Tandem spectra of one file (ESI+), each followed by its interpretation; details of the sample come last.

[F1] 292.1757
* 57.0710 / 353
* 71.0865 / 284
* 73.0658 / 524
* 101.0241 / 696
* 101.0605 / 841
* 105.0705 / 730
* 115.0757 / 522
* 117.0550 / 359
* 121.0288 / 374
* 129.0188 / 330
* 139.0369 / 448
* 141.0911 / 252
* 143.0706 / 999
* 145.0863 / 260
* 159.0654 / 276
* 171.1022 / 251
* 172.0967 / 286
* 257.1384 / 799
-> Ion formula probably C13H26NO6+. (p = 0.84). RT 507 s.
Peaks: m/z 257.1384 C13H21O5+ loss of H2O + NH3; m/z 172.0967 C8H14NO3+ loss of C5H12O3; m/z 171.1022 C9H15O3+ loss of C4H11NO3; m/z 159.0654 C7H11O4+ loss of C6H15NO2; m/z 145.0863 C7H13O3+ loss of C6H13NO3; m/z 141.0911 C8H13O2+ loss of C5H13NO4; m/z 129.0188 C5H5O4+ loss of C8H21NO2; m/z 121.0288 C7H5O2+ loss of C6H21NO4; m/z 117.0550 C5H9O3+ loss of C8H17NO3; m/z 115.0757 C6H11O2+ loss of C7H15NO4; m/z 105.0705 C8H9+ loss of C5H17NO6; m/z 101.0605 C5H9O2+ loss of C8H17NO4; m/z 101.0241 C4H5O3+ loss of C9H21NO3; m/z 73.0658 C4H9O+; m/z 71.0865 C5H11+; m/z 57.0710 C4H9+

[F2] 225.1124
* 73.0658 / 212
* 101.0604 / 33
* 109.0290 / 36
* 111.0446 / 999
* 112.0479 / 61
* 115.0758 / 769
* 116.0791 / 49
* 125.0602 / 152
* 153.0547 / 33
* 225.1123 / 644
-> C12H17O4+; most likely C12H16O4 as [M+H]+. No structure assigned. (p = 0.88). RT 507 s.
Peaks: m/z 225.1123 C12H17O4+ (precursor); m/z 125.0602 C7H9O2+ loss of C5H8O2; m/z 115.0758 C6H11O2+ loss of C6H6O2; m/z 111.0446 C6H7O2+ loss of C6H10O2; m/z 73.0658 C4H9O+ loss of C8H8O3

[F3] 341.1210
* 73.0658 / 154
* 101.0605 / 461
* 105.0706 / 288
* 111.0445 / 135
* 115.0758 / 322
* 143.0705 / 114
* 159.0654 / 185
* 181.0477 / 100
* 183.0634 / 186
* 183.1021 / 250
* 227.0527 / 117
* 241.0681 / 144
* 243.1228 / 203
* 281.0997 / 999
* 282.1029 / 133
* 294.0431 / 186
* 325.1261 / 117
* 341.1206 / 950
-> C14H22NaO8+; most likely C14H22O8 as [M+Na]+. No structure assigned. (p = 0.75). RT 508 s.
Peaks: m/z 341.1206 C14H22NaO8+ (precursor); m/z 281.0997 C12H18NaO6+ loss of C2H4O2; m/z 243.1228 C12H19O5+ loss of C2H3NaO3; m/z 241.0681 C9H14NaO6+ loss of C5H8O2; m/z 227.0527 C8H12NaO6+ loss of C6H10O2; m/z 183.1021 C10H15O3+ loss of C4H7NaO5; m/z 183.0634 C7H12NaO4+ loss of C7H10O4; m/z 181.0477 C7H10NaO4+ loss of C7H12O4; m/z 159.0654 C7H11O4+ loss of C7H11NaO4; m/z 115.0758 C6H11O2+; m/z 111.0445 C6H7O2+; m/z 105.0706 C8H9+; m/z 101.0605 C5H9O2+; m/z 73.0658 C4H9O+

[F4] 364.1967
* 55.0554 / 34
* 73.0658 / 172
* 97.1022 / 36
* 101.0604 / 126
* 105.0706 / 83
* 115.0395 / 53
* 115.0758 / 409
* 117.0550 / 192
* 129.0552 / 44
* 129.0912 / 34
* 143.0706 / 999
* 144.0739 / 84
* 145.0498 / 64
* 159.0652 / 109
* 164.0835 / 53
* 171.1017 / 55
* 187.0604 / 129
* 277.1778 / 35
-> C16H30NO8+; most likely C16H26O8 as [M+NH4]+. No structure assigned. (p = 0.78). RT 508 s.
Peaks: m/z 187.0604 C8H11O5+ loss of C8H19NO3; m/z 171.1017 C9H15O3+ loss of C7H15NO5; m/z 159.0652 C7H11O4+; m/z 145.0498 C6H9O4+; m/z 129.0552 C6H9O3+; m/z 117.0550 C5H9O3+; m/z 115.0758 C6H11O2+; m/z 115.0395 C5H7O3+; m/z 105.0706 C8H9+; m/z 101.0604 C5H9O2+; m/z 73.0658 C4H9O+

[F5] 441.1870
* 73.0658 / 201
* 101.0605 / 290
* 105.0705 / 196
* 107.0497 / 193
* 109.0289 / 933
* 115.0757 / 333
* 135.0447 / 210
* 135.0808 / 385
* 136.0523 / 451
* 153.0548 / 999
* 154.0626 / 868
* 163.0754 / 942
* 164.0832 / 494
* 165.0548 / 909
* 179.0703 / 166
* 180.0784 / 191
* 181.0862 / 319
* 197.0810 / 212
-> Low-mass fragments fit 135.0808 C9H11O+, 115.0757 C6H11O2+, 109.0289 C6H5O2+, 107.0497 C7H7O+, 105.0705 C8H9+, 101.0605 C5H9O2+, 73.0658 C4H9O+. Candidate ion formulas, none certain: C18H34O10P+ 0.39; C20H29N2O9+ 0.16. RT 509 s.

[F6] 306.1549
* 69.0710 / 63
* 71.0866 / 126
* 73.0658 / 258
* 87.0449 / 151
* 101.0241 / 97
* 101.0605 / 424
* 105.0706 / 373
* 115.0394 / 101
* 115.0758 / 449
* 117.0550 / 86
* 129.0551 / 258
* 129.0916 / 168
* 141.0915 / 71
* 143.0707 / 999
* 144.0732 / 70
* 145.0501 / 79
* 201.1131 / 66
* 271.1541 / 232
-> Ion formula probably C13H24NO7+. (p = 0.67). RT 509 s.
Peaks: m/z 201.1131 C10H17O4+ loss of C3H7NO3; m/z 145.0501 C6H9O4+ loss of C7H15NO3; m/z 141.0915 C8H13O2+ loss of C5H11NO5; m/z 129.0916 C7H13O2+ loss of C6H11NO5; m/z 129.0551 C6H9O3+ loss of C7H15NO4; m/z 117.0550 C5H9O3+ loss of C8H15NO4; m/z 115.0758 C6H11O2+ loss of C7H13NO5; m/z 115.0394 C5H7O3+ loss of C8H17NO4; m/z 105.0706 C8H9+; m/z 101.0605 C5H9O2+; m/z 101.0241 C4H5O3+; m/z 87.0449 C4H7O2+; m/z 73.0658 C4H9O+; m/z 71.0866 C5H11+; m/z 69.0710 C5H9+

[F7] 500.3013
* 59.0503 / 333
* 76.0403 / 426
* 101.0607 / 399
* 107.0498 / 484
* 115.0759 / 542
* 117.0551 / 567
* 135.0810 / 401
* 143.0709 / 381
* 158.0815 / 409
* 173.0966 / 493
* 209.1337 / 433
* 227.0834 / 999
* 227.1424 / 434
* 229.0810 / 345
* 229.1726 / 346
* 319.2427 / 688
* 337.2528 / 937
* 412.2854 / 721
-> Low-mass fragments fit 158.0815 C7H12NO3+, 135.0810 C9H11O+, 117.0551 C5H9O3+, 115.0759 C6H11O2+, 107.0498 C7H7O+, 101.0607 C5H9O2+, 76.0403 C2H6NO2+. RT 510 s.

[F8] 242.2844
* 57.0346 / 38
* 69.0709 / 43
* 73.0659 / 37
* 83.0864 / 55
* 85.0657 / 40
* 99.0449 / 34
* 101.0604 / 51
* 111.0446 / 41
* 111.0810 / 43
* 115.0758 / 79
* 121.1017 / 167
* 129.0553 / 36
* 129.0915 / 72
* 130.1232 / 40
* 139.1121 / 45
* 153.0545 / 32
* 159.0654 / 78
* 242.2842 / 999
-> Ion formula probably C16H36N+. RT 510 s.

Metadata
Source: Fusarium fujikuroi
Instrument: Q Exactive
Medium: high-nitrogen ICI medium (60 mM NH4NO3)
Material: culture extract
Treatment: unconditioned medium control
Title: Fusarium
